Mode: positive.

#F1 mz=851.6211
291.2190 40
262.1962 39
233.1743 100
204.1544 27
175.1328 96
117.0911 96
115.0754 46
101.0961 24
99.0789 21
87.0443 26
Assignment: Fragments with one fitting formula: 117.0911 C6H13O2+, 115.0754 C6H11O2+, 101.0961 C6H13O+, 87.0443 C4H7O2+. No formula scored well. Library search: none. RT = 548 s

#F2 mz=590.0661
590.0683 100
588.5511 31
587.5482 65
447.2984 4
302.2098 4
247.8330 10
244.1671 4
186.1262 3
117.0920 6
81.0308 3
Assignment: Reads as inorganic or metal-containing ion. RT = 548 s

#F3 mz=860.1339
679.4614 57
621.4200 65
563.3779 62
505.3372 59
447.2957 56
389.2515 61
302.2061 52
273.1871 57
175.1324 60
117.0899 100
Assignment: No formula scored well. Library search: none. RT = 548 s

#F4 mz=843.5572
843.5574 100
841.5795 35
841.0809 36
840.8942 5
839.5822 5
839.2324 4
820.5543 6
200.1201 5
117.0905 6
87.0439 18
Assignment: Fragments with one fitting formula: 87.0439 C4H7O2+. No formula scored well. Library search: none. RT = 551 s

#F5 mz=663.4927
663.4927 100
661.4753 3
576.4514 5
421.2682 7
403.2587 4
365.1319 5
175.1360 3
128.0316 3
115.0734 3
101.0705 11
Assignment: Tentative composition C36H68N2NaO7+. This scan alone may not settle the call. RT = 552 s

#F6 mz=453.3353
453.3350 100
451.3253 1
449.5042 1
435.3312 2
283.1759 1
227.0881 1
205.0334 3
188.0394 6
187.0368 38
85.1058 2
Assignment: Tentative composition C30H45O3+. This scan alone may not settle the call. RT = 552 s

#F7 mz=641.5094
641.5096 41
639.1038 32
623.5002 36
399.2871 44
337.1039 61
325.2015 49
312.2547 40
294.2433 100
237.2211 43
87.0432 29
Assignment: Likely NAGlySer 15:0/16:0, CCCCCCCCCCCCCCC(=O)OC(CCCCCCCC)CCCCCCC(=O)NCC(=O)NC(CO)C(=O)O or a close isomer (C36H68N2O7, [M+H]+). This scan alone may not settle the call. RT = 553 s.
Assigned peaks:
641.5096 precursor
623.5002 C36H67N2O6+
399.2871 C21H39N2O5+
325.2015 C18H29O5+
312.2547 C18H34NO3+
294.2433 C18H32NO2+
237.2211 C16H29O+
87.0432 C4H7O2+
Structure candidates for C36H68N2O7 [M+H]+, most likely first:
CC(C)CCCCCCCCCCCC(=O)OC(CCCCCCCCCCC(C)C)CC(=O)NCC(=O)NC(CO)C(=O)O 18%
NAGlySer 15:0/16:0, CCCCCCCCCCCCCCC(=O)OC(CCCCCCCC)CCCCCCC(=O)NCC(=O)NC(CO)C(=O)O 15%
Topostin D (D640), CCCCCCCCCCCCCC(CC(=O)NCC(=O)NC(CO)C(=O)O)OC(=O)CCCCCCCCCCCC(C)C 5%
not listed 62%

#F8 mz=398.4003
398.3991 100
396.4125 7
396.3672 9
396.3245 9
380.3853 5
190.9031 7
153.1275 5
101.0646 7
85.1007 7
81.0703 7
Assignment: Tentative composition C25H52NO2+. This scan alone may not settle the call. RT = 554 s

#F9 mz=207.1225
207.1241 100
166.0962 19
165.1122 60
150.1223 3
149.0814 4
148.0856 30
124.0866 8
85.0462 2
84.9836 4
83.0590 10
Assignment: Ion formula C10H15N4O+; adduct and structure open. This scan alone may not settle the call. RT = 554 s

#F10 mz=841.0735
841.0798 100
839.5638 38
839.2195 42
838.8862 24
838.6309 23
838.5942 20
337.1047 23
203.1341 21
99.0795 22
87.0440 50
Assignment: Fragments with one fitting formula: 87.0440 C4H7O2+. No formula scored well. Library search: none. RT = 554 s

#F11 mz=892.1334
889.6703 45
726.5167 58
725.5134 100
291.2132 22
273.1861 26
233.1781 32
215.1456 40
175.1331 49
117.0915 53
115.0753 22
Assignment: Fragments with one fitting formula: 117.0915 C6H13O2+, 115.0753 C6H11O2+. No formula scored well. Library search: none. RT = 555 s

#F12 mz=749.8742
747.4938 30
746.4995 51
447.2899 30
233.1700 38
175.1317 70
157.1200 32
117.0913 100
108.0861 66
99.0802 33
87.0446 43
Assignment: Fragments with one fitting formula: 117.0913 C6H13O2+, 87.0446 C4H7O2+. No formula scored well. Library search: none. RT = 555 s

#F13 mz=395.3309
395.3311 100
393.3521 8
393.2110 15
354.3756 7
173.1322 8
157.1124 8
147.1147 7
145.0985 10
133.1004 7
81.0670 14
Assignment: Tentative composition C28H43O+. RT = 556 s

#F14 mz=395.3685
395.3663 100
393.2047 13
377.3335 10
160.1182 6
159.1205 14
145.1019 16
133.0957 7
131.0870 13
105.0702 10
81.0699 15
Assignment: Tentative composition C29H47+. This scan alone may not settle the call. RT = 557 s

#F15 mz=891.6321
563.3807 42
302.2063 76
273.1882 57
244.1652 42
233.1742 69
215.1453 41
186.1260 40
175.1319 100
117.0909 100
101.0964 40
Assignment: Fragments with one fitting formula: 101.0964 C6H13O+. No formula scored well. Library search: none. RT = 557 s

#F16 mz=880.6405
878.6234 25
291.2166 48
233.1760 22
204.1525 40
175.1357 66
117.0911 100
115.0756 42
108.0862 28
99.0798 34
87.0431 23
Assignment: Fragments with one fitting formula: 117.0911 C6H13O2+, 115.0756 C6H11O2+. No formula scored well. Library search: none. RT = 558 s

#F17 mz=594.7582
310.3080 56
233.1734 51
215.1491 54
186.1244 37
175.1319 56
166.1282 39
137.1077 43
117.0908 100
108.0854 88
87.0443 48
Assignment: Fragments with one fitting formula: 137.1077 C8H13N2+, 87.0443 C4H7O2+. No formula scored well. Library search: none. RT = 559 s

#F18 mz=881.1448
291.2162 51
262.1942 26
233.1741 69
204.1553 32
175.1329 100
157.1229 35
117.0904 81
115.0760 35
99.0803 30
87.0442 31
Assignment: Fragments with one fitting formula: 157.1229 C9H17O2+, 115.0760 C6H11O2+, 87.0442 C4H7O2+. No formula scored well. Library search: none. RT = 559 s

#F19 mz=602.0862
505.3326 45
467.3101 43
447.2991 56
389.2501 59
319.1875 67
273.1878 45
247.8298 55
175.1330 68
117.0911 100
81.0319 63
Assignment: Fragments with one fitting formula: 117.0911 C6H13O2+. No formula scored well. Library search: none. RT = 560 s

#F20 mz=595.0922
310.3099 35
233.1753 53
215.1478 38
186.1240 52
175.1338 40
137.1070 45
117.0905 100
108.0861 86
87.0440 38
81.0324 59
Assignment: Fragments with one fitting formula: 137.1070 C8H13N2+, 87.0440 C4H7O2+. No formula scored well. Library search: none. RT = 561 s

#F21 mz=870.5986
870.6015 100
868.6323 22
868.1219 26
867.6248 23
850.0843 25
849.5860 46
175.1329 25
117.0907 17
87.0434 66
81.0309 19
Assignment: Fragments with one fitting formula: 87.0434 C4H7O2+. No formula scored well. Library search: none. RT = 561 s

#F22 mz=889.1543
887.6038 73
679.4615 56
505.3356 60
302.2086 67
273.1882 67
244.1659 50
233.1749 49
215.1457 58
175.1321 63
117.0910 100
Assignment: Fragments with one fitting formula: 117.0910 C6H13O2+. No formula scored well. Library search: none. RT = 562 s

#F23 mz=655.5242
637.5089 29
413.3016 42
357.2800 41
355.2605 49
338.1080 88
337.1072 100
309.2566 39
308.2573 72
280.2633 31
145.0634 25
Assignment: Tentative composition C37H71N2O7+. RT = 563 s

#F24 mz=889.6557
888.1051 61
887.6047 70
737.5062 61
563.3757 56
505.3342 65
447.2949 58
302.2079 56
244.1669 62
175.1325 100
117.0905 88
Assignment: No formula scored well. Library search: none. RT = 564 s

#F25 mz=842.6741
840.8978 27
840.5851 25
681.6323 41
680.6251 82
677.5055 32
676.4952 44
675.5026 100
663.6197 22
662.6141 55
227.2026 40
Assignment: Tentative composition C48H92NO10+. This scan alone may not settle the call. RT = 564 s

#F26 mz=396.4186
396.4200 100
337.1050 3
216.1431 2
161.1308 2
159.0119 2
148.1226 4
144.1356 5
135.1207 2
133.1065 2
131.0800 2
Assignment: Tentative composition C26H54NO+. This scan alone may not settle the call. RT = 565 s

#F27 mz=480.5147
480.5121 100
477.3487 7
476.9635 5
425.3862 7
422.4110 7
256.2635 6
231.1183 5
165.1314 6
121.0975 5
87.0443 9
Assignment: Tentative composition C32H66NO+. This scan alone may not settle the call. RT = 565 s

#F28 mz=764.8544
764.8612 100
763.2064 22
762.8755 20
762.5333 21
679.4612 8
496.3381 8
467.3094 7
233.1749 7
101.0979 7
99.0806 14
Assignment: Fragments with one fitting formula: 99.0806 C6H11O+. No formula scored well. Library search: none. RT = 565 s

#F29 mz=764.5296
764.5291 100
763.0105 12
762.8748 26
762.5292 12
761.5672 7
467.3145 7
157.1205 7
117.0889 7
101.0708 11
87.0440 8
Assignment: Fragments with one fitting formula: 101.0708 C4H9N2O+, 87.0440 C4H7O2+. No formula scored well. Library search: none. RT = 566 s

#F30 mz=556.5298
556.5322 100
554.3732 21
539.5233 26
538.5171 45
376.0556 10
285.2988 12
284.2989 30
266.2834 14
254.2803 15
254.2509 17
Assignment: Likely formula C34H69NO4 ([M+H]+, ion C34H70NO4+). RT = 568 s

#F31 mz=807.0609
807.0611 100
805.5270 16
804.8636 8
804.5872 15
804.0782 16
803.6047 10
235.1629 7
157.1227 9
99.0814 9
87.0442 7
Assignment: Fragments with one fitting formula: 157.1227 C9H17O2+, 87.0442 C4H7O2+. No formula scored well. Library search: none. RT = 568 s

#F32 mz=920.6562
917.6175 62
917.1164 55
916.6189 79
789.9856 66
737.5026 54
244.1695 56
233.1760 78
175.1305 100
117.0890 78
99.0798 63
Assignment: No formula scored well. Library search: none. RT = 569 s

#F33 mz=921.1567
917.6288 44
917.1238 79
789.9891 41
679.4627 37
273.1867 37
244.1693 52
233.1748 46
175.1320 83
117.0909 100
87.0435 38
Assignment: Fragments with one fitting formula: 117.0909 C6H13O2+, 87.0435 C4H7O2+. No formula scored well. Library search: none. RT = 569 s

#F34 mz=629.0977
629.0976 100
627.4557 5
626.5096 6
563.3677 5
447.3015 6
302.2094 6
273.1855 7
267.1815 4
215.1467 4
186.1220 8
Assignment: Reads as inorganic or metal-containing ion. This scan alone may not settle the call. RT = 570 s

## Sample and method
Sample origin: Homo sapiens
Instrument: maXis
Run details: material: feces
Data set: Danone fermentation study
Accession: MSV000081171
